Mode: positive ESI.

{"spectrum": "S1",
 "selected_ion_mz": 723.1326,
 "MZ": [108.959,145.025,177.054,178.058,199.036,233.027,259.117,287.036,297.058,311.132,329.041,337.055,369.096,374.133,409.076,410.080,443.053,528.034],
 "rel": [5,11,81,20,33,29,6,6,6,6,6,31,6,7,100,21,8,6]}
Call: Formula candidates: C36H28NaO15+ (91% of fragment height). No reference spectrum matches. Observed at 1.5 min.

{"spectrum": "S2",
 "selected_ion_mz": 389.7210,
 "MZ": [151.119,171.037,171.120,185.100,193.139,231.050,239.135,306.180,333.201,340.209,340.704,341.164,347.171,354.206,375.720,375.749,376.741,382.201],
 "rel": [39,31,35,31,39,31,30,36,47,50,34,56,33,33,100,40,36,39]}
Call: No formula scored well. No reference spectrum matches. Observed at 3.0 min.

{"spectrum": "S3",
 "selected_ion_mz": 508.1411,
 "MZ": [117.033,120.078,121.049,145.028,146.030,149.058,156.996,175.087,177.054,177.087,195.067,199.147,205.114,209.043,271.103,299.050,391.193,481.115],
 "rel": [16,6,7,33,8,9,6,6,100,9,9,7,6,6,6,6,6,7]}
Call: Best ion formula, uncertain: C23H26NO12+. A better scan would help confirm this. (p = 0.74). Observed at 3.2 min.
Annotated peaks: m/z 117.033 C8H5O+; m/z 121.049 C4H9O4+; m/z 145.028 C9H5O2+; m/z 149.058 C9H9O2+; m/z 156.996 C2H5O8+; m/z 177.054 C10H9O3+; m/z 199.147 C15H19+; m/z 209.043 C10H9O5+; m/z 271.103 C9H19O9+

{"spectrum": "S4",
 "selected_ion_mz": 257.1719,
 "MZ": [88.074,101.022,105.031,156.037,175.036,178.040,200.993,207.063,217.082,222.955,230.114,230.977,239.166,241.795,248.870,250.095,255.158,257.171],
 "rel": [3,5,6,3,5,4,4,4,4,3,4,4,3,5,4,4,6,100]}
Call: No formula scored well. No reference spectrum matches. Observed at 3.8 min.

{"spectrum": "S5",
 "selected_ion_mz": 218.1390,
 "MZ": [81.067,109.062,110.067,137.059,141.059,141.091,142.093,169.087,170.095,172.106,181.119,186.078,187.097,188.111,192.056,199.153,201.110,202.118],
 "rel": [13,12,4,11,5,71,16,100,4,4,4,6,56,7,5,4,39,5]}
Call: The ion is C10H20NO4+. Another ion of the same compound would help confirm this. (p = 0.98). Observed at 4.5 min.
Annotated peaks: m/z 137.059 C8H9O2+ (C2H11NO2 lost); m/z 141.091 C8H13O2+ (C2H7NO2 lost); m/z 187.097 C9H15O4+ (CH5N lost); m/z 201.110 C10H17O4+ (NH3 lost)

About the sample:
Species: Citrus sinensis
Acquired on: maXis 4G
Extract: ethanol (100%)
Material: leaf
Title: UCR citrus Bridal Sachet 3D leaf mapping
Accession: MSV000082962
